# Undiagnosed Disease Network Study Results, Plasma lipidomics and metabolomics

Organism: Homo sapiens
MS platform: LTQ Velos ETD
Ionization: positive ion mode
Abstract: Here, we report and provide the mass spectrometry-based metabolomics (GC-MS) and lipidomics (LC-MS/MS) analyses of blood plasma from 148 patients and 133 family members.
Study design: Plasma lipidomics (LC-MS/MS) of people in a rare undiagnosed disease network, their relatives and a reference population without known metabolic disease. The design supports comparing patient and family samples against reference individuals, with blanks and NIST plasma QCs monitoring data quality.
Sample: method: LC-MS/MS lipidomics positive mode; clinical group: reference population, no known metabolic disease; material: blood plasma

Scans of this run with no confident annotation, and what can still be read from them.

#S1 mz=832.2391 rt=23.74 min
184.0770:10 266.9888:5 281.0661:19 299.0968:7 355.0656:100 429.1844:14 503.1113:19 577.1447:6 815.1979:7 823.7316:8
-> Likely siloxane background ion. This scan alone may not settle the call.

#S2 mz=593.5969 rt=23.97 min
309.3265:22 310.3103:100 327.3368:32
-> Likely CCCCCCCCCCCCCCCCCC(=O)NCCNC(=O)CCCCCCCCCCCCCCCCC or a close isomer (C38H76N2O2, [M+H]+).
Annotated peaks: m/z 327.3368 C20H43N2O+; m/z 310.3103 C20H40NO+; m/z 309.3265 C20H41N2+
Candidates for C38H76N2O2 [M+H]+, with the chance of each: 0.75 CCCCCCCCCCCCCCCCCC(=O)NCCNC(=O)CCCCCCCCCCCCCCCCC; 0.25 not listed

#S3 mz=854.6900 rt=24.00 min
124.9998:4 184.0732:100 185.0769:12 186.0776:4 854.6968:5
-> Tentatively the lipid PC O-42:4 (C50H94NO7P, [M+H]+). The selected precursor is its M+2 isotope peak.

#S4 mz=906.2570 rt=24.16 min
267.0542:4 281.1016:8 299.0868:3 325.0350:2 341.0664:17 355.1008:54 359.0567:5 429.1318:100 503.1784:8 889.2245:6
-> Likely siloxane background ion. This scan alone may not settle the call.

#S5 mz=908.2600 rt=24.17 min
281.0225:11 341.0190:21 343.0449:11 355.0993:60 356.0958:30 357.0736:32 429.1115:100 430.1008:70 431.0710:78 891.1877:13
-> Likely siloxane background ion. This scan alone may not settle the call.

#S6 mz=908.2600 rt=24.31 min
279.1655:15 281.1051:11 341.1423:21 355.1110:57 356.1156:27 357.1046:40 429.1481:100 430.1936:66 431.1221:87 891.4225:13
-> Likely siloxane background ion. This scan alone may not settle the call.

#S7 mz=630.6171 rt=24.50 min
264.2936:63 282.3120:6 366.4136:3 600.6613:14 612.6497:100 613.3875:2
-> The ion is C42H80NO2+. This scan alone may not settle the call. Much of the strong signal is not assigned to this ion.

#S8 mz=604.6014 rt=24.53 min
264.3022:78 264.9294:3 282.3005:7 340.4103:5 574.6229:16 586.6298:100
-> Ion formula probably C40H78NO2+. This scan alone may not settle the call. Much of the strong signal is not assigned to this ion.

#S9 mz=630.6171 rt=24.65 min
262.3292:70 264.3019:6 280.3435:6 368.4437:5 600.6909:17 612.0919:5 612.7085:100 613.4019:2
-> The ion is C42H80NO2+. This scan alone may not settle the call. Much of the strong signal is not assigned to this ion.

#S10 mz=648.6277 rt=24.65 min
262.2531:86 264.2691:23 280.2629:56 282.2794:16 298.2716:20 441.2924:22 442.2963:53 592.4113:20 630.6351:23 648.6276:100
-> Ion formula probably C42H82NO3+. This scan alone may not settle the call.
Annotated peaks: m/z 648.6276 C42H82NO3+ precursor; m/z 282.2794 C18H36NO+; m/z 280.2629 C18H34NO+; m/z 264.2691 C18H34N+; m/z 262.2531 C18H32N+

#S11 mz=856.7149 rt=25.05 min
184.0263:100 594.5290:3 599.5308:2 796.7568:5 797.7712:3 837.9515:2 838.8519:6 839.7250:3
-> Ion formula probably C50H99NO7P+. This scan alone may not settle the call. Much of the strong signal is not assigned to this ion.

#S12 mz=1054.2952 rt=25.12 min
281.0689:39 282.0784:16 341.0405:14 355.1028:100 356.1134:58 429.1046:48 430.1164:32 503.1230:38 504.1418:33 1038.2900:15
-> Likely siloxane background ion. This scan alone may not settle the call.

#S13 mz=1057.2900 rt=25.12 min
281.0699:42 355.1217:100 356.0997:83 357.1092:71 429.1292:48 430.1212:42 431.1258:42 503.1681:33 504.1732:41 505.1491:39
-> Likely siloxane background ion. This scan alone may not settle the call.

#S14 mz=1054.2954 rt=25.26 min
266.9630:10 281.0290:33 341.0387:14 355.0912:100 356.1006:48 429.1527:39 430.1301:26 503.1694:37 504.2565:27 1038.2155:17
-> Likely siloxane background ion. This scan alone may not settle the call.

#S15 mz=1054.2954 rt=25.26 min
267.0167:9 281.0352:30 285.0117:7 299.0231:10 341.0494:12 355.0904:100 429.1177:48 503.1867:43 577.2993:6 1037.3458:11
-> Likely siloxane background ion. This scan alone may not settle the call.

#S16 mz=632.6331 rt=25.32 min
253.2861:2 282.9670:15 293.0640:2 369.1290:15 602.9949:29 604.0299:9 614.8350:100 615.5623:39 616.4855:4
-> Ion formula probably C42H82NO2+. This scan alone may not settle the call. Much of the strong signal is not assigned to this ion.

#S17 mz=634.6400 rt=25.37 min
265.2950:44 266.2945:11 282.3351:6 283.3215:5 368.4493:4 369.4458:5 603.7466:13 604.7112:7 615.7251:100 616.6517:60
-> Ion formula probably C42H82NO2+. The selected precursor is its M+2 isotope peak.

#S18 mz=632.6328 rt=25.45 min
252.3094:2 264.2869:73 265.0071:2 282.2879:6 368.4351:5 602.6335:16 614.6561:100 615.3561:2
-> Ion formula probably C42H82NO2+. This scan alone may not settle the call. Much of the strong signal is not assigned to this ion.

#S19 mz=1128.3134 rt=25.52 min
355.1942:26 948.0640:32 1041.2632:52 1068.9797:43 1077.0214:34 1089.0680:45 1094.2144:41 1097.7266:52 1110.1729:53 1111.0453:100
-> Likely siloxane background ion. This scan alone may not settle the call.

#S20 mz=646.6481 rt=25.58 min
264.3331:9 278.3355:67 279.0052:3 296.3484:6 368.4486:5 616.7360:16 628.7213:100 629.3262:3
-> The ion is C43H84NO2+. This scan alone may not settle the call. Much of the strong signal is not assigned to this ion.

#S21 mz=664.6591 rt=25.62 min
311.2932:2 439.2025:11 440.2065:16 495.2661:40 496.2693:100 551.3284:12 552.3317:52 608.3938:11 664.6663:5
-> Ion formula probably C43H86NO3+. Much of the strong signal is not assigned to this ion.

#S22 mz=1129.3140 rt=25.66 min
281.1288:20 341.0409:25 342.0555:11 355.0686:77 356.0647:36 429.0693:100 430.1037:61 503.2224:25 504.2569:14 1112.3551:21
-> Likely siloxane background ion. This scan alone may not settle the call.

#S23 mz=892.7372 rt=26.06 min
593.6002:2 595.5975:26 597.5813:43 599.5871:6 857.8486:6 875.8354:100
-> Ion formula probably C57H98NO6+. Much of the strong signal is not assigned to this ion.

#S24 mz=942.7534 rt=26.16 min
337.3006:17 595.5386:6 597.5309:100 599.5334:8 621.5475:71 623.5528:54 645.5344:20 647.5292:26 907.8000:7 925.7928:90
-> Ion formula probably C61H100NO6+.
Annotated peaks: m/z 645.5344 C40H71NO5+•; m/z 623.5528 C46H71+; m/z 621.5475 C42H71NO2+•

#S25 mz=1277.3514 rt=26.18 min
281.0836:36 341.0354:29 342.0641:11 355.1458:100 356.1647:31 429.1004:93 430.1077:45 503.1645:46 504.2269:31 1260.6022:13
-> Likely siloxane background ion. This scan alone may not settle the call.

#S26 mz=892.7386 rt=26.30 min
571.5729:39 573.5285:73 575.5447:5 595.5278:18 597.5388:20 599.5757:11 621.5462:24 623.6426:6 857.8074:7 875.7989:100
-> Ion formula probably C57H98NO6+.
Annotated peaks: m/z 621.5462 C39H73O5+; m/z 599.5757 C41H75O2+; m/z 597.5388 C44H69+; m/z 595.5278 C37H71O5+; m/z 573.5285 C41H67N+•

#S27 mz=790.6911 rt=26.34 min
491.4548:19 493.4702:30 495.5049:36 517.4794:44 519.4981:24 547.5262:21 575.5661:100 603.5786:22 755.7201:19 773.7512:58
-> Ion formula probably C49H92NO6+. This scan alone may not settle the call.

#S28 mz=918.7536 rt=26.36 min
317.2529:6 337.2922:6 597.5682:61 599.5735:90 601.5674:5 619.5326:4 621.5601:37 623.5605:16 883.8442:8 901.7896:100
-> Ion formula probably C59H100NO6+.
Annotated peaks: m/z 623.5605 C39H75O5+; m/z 621.5601 C43H73O2+; m/z 601.5674 C44H73+; m/z 599.5735 C41H75O2+

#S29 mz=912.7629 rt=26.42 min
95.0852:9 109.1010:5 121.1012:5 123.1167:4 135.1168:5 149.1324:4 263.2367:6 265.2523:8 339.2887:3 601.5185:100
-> Ion formula probably C57H102NO7+.
Annotated peaks: m/z 601.5185 C39H69O4+; m/z 265.2523 C18H33O+; m/z 263.2367 C18H31O+; m/z 135.1168 C10H15+; m/z 121.1012 C9H13+; m/z 109.1010 C8H13+; m/z 95.0852 C7H11+

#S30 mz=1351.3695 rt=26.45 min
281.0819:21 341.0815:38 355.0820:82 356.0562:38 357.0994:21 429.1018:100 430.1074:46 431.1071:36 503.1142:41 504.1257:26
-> Likely siloxane background ion. This scan alone may not settle the call.

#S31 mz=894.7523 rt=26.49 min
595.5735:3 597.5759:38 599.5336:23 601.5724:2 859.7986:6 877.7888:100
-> Ion formula probably C57H100NO6+. This scan alone may not settle the call. Much of the strong signal is not assigned to this ion.

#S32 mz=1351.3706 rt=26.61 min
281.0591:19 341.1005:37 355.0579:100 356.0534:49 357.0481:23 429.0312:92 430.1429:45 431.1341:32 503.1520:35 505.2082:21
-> Likely siloxane background ion. This scan alone may not settle the call.

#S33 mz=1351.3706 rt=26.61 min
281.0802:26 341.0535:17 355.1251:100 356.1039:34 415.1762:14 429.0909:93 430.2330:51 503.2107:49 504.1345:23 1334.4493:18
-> Likely siloxane background ion. This scan alone may not settle the call.

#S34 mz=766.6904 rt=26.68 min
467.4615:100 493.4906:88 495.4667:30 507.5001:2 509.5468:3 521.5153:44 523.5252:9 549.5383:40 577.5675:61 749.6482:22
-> Ion formula probably C47H92NO6+. This scan alone may not settle the call. Much of the strong signal is not assigned to this ion.
